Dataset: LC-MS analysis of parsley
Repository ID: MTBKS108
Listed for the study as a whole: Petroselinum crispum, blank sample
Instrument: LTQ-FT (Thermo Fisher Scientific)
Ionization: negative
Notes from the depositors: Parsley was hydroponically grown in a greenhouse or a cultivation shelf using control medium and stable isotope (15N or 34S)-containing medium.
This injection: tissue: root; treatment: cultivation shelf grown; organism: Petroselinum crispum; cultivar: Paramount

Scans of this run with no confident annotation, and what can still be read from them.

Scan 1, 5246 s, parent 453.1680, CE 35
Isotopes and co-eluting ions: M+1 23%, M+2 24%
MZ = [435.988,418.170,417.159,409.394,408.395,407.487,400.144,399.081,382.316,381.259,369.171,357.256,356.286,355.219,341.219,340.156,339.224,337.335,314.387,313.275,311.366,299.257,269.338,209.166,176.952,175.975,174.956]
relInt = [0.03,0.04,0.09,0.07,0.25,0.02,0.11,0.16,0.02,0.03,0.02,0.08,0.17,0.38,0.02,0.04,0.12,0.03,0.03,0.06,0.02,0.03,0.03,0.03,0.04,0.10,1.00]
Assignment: Ion formula probably C23H30ClO7-. This ion alone may not settle the call. Much of the strong signal is not assigned to this ion.

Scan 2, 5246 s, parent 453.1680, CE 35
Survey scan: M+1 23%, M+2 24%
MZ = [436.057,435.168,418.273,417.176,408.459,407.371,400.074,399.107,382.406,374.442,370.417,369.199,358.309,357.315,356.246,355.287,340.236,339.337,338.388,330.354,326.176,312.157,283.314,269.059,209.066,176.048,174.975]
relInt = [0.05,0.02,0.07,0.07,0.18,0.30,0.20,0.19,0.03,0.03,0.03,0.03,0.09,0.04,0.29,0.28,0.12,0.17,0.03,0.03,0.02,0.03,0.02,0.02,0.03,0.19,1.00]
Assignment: Ion formula probably C23H30ClO7-. This ion alone may not settle the call. Much of the strong signal is not assigned to this ion.

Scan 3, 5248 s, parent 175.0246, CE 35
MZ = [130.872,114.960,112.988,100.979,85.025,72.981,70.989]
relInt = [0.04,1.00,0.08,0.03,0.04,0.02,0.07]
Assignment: Ion formula probably C6H7O6-. A better scan would help confirm this. Much of the strong signal is not assigned to this ion.

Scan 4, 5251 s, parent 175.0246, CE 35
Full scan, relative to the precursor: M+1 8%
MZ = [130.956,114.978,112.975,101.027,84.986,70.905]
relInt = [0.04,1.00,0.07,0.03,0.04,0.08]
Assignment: Ion formula probably C6H7O6-. Much of the strong signal is not assigned to this ion.

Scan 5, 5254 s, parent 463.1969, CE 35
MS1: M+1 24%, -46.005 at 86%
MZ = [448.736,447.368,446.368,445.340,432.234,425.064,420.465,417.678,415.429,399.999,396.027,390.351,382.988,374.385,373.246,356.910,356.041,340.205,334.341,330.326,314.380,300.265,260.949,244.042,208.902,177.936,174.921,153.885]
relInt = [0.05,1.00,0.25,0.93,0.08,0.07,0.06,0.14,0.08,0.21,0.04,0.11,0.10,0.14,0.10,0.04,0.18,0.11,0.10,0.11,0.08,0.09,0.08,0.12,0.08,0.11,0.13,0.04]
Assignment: The ion is C24H31O9-. This ion alone may not settle the call. Much of the strong signal is not assigned to this ion.

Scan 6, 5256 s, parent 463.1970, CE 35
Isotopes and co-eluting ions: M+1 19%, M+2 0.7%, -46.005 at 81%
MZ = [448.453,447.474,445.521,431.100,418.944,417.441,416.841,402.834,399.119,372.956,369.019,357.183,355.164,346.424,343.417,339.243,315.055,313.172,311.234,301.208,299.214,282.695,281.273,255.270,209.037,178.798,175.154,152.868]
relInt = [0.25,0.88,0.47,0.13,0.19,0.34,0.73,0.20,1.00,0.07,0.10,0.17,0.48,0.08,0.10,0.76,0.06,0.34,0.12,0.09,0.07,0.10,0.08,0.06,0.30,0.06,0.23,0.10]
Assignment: The ion is C24H31O9-. This ion alone may not settle the call. Much of the strong signal is not assigned to this ion.

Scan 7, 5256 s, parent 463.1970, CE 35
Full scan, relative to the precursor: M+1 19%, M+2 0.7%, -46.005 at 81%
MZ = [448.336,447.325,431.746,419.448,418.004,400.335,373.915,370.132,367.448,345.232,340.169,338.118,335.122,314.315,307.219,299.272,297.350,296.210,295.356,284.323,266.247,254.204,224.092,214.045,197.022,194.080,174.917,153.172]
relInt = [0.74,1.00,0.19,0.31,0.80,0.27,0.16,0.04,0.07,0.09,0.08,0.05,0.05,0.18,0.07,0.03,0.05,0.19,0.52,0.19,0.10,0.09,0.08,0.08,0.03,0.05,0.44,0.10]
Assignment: The ion is C24H31O9-. This ion alone may not settle the call. Much of the strong signal is not assigned to this ion.

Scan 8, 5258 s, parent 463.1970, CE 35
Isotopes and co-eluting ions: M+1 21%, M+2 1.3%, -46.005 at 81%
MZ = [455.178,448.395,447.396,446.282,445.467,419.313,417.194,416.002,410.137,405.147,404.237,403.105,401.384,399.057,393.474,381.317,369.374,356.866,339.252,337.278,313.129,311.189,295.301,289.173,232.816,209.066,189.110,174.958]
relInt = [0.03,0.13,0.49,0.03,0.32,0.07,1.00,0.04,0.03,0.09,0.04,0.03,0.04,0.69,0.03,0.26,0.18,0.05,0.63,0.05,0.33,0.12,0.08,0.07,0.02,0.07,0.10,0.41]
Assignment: The ion is C24H31O9-. This ion alone may not settle the call. Much of the strong signal is not assigned to this ion.

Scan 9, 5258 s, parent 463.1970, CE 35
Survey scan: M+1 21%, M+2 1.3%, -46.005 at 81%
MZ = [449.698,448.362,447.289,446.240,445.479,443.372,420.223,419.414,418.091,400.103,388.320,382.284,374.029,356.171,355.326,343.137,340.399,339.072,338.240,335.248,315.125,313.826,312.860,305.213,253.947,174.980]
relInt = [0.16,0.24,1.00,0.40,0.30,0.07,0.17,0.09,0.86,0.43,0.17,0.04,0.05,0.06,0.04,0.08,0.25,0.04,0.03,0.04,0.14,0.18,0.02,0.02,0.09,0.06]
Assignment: The ion is C24H31O9-. This ion alone may not settle the call. Much of the strong signal is not assigned to this ion.

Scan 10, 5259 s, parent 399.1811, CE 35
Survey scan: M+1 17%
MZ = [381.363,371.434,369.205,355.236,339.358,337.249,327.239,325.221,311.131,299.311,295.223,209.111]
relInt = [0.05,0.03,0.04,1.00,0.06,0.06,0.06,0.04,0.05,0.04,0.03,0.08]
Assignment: The ion is C23H27O6-. This ion alone may not settle the call. Much of the strong signal is not assigned to this ion.

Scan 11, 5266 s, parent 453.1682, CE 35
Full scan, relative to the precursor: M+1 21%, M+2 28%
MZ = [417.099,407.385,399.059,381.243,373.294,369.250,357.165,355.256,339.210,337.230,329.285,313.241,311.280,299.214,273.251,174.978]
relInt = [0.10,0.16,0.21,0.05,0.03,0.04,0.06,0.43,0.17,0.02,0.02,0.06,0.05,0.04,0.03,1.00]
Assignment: Ion formula probably C23H30ClO7-. This ion alone may not settle the call. Much of the strong signal is not assigned to this ion.

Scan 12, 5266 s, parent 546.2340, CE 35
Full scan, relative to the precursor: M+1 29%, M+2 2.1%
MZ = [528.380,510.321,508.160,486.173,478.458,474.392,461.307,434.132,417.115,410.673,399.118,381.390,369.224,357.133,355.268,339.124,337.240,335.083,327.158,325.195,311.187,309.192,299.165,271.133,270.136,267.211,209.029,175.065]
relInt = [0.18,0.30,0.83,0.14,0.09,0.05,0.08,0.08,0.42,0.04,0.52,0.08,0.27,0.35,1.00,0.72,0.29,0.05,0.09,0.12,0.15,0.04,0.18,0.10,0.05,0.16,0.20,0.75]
assignment = ["","","","","","","","","","","C17H21NO10-•","","C27H29O-","C20H21O6-","","C20H19O5-","C23H31NO-•","","","","C17H27O5-","","C19H23O3-","C17H19O3-","C13H20NO5-","C20H27-","","C10H9NO2-•"]
Assignment: Ion formula probably C28H36NO10-. (p = 0.54)

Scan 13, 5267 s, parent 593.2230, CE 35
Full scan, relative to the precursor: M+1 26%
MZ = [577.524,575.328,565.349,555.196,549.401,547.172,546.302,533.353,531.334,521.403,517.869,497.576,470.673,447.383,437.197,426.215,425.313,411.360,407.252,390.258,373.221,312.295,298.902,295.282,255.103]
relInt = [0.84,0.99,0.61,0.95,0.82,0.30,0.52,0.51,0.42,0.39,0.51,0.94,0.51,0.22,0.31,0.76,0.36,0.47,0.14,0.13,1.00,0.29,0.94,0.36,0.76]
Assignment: Ion formula probably C29H37O13-. Much of the strong signal is not assigned to this ion.

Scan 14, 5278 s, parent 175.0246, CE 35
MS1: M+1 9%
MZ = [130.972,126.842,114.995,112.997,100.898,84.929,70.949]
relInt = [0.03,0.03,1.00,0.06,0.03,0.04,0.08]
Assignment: The ion is C6H7O6-. A better scan would help confirm this. Much of the strong signal is not assigned to this ion.

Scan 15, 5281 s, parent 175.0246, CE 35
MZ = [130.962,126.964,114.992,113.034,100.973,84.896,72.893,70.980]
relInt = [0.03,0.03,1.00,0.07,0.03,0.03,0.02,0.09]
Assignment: Ion formula probably C6H7O6-. Much of the strong signal is not assigned to this ion. The spectrum may be mixed.

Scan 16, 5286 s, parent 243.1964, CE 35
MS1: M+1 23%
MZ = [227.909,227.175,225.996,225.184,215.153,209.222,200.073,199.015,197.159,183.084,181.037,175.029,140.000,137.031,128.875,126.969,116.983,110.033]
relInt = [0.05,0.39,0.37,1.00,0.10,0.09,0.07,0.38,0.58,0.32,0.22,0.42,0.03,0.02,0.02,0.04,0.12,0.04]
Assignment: Ion formula probably C14H27O3-. Much of the strong signal is not assigned to this ion.

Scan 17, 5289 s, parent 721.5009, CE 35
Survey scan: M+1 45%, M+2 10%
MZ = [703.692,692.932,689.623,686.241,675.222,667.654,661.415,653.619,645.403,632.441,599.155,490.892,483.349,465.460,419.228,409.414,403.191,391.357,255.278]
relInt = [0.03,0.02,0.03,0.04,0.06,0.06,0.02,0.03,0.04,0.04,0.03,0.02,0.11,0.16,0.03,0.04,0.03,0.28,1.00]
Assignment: Ion formula probably C38H74O10P-. Much of the strong signal is not assigned to this ion.

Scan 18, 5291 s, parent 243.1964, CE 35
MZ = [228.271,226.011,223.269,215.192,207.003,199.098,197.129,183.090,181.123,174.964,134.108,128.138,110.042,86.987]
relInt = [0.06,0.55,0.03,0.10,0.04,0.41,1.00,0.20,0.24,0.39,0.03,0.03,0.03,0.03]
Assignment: The ion is C14H27O3-. Much of the strong signal is not assigned to this ion.

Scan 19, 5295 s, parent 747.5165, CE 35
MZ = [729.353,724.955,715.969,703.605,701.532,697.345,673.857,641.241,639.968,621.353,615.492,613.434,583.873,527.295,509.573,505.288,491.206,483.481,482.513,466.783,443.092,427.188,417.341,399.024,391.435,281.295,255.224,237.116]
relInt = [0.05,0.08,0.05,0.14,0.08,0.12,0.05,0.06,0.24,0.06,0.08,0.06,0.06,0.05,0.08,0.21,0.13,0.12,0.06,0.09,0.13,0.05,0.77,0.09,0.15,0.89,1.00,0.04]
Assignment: Ion formula probably C40H76O10P-. A better scan would help confirm this. Much of the strong signal is not assigned to this ion. The spectrum may be mixed.
